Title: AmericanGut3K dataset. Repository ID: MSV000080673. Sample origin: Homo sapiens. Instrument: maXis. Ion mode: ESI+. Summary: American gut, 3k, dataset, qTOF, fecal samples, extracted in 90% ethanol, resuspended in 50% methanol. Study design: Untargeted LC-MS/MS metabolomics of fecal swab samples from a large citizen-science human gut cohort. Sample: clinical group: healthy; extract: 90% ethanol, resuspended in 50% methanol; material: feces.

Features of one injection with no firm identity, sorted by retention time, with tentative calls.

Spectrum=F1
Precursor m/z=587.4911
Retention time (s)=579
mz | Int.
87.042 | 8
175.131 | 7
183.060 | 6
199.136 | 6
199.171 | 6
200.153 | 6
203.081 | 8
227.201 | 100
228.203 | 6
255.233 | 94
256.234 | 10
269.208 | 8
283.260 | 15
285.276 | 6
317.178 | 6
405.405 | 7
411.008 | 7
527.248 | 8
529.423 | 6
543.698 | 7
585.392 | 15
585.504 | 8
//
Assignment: Best ion formula, uncertain: C34H67O7+. This scan alone may not settle the call. Estimated probability 0.83.

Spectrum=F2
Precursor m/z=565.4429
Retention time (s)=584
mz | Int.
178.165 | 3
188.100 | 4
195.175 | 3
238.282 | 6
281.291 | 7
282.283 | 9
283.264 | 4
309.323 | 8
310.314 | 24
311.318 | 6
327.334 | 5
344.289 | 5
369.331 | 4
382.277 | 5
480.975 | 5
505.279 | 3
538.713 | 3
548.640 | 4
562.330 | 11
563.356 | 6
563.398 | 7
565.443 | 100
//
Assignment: Best ion formula, uncertain: C32H62NaO6+. Another ion of the same compound would help confirm this.

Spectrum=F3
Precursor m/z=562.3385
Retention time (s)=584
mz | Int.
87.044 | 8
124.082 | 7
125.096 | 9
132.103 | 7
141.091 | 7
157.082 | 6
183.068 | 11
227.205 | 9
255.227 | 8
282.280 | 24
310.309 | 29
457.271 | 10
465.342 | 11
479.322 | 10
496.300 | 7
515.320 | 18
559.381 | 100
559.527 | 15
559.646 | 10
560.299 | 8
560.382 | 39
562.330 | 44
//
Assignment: By mass alone: 141.091 C8H13O2+, 132.103 C6H14NO2+, 125.096 C8H13O+, 87.044 C4H7O2+.

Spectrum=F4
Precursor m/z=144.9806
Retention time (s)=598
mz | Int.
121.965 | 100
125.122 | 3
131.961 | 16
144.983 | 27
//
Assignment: Best ion formula, uncertain: C2H7ClO3P+. This scan alone may not settle the call. Some main peaks are unassigned, so the spectrum may be mixed.

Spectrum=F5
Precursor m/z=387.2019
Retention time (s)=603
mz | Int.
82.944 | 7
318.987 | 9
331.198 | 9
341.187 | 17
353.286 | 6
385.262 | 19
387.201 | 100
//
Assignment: Best ion formula, uncertain: C20H27N4O4+.

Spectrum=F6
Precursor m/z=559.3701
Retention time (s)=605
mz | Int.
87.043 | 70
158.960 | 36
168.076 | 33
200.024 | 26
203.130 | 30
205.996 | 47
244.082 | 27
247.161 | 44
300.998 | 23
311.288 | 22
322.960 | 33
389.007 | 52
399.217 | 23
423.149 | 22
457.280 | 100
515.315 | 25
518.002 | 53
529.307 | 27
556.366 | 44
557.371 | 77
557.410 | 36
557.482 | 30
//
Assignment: By mass alone: 168.076 C7H10N3O2+, 87.043 C4H7O2+.

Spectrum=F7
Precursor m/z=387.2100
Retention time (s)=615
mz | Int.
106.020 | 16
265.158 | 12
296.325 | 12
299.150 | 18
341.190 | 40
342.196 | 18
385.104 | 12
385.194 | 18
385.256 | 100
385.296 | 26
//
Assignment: Best ion formula, uncertain: C22H31N2O2S+. This scan alone may not settle the call.

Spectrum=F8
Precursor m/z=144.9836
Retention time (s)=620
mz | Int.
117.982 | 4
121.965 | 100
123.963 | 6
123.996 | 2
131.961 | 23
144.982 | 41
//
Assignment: Best ion formula, uncertain: C5H2N2NaS+. This scan alone may not settle the call. Some main peaks are unassigned, so the spectrum may be mixed.

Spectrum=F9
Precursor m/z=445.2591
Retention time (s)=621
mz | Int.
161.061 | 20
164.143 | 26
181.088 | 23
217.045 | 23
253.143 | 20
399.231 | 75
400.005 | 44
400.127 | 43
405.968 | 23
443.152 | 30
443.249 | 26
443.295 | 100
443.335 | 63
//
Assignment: Best ion formula, uncertain: C27H33N4O2+. This scan alone may not settle the call.

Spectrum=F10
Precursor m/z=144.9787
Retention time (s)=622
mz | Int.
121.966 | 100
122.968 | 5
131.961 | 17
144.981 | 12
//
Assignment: Reads as inorganic or metal-containing ion. This scan alone may not settle the call. Estimated probability 0.60.

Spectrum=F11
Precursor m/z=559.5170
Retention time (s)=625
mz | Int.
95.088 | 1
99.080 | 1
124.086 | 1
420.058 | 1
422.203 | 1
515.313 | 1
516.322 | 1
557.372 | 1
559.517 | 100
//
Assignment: Best ion formula, uncertain: C34H68N2NaO2+. Another ion of the same compound would help confirm this.

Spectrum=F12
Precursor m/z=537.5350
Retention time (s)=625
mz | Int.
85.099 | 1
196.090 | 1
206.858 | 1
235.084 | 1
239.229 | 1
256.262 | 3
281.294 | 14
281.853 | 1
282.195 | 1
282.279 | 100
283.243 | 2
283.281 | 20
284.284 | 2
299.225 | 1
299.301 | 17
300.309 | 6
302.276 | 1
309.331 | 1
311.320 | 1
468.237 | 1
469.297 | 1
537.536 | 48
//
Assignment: Tentatively N-[2-(hexadecanoylamino)ethyl]hexadecanamide, CCCCCCCCCCCCCCCC(=O)NCCNC(=O)CCCCCCCCCCCCCCC or a related isomer (C34H68N2O2, [M+H]+). This scan alone may not settle the call. Estimated probability 0.70.
Candidates for C34H68N2O2 [M+H]+, with the chance of each: N-[2-(hexadecanoylamino)ethyl]hexadecanamide, CCCCCCCCCCCCCCCC(=O)NCCNC(=O)CCCCCCCCCCCCCCC 0.70 | other 0.30

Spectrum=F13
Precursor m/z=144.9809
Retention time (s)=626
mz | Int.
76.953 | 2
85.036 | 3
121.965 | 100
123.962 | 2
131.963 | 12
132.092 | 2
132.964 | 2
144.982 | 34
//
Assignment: Reads as inorganic or metal-containing ion. Estimated probability 0.80.

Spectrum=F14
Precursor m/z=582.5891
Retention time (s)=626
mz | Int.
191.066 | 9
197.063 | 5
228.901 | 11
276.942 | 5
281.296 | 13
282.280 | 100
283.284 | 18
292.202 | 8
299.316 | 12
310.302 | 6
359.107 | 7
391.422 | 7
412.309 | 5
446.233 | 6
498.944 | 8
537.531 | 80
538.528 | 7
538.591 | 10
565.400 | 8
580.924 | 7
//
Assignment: Neutral losses: C2H7N to 537.531. Tentatively N-[2-(hexadecanoylamino)ethyl]octadecanamide, CCCCCCCCCCCCCCCCCC(=O)NCCNC(=O)CCCCCCCCCCCCCCC or a related isomer (C36H72N2O2, [M+NH4]+). This scan alone may not settle the call. Estimated probability 0.52.
Candidates for C36H72N2O2 [M+NH4]+, with the chance of each: N-[2-(hexadecanoylamino)ethyl]octadecanamide, CCCCCCCCCCCCCCCCCC(=O)NCCNC(=O)CCCCCCCCCCCCCCC 0.52 | other 0.48

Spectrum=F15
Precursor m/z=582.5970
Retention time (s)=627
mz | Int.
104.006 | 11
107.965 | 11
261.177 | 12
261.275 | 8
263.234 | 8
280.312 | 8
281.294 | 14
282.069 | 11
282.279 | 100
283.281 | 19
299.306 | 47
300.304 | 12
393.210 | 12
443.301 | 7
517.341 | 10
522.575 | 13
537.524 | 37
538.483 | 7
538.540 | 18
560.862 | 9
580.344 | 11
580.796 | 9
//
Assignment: Neutral losses: C2H4O2 to 522.575. Best ion formula, uncertain: C36H76N3O2+. This scan alone may not settle the call. Estimated probability 0.72.
Candidates for C36H72N2O2 [M+NH4]+, with the chance of each: N-[2-(hexadecanoylamino)ethyl]octadecanamide, CCCCCCCCCCCCCCCCCC(=O)NCCNC(=O)CCCCCCCCCCCCCCC 0.35 | other 0.65

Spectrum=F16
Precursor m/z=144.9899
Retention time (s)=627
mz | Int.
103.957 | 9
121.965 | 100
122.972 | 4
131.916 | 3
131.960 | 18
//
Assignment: Reads as inorganic or metal-containing ion. Estimated probability 0.80.
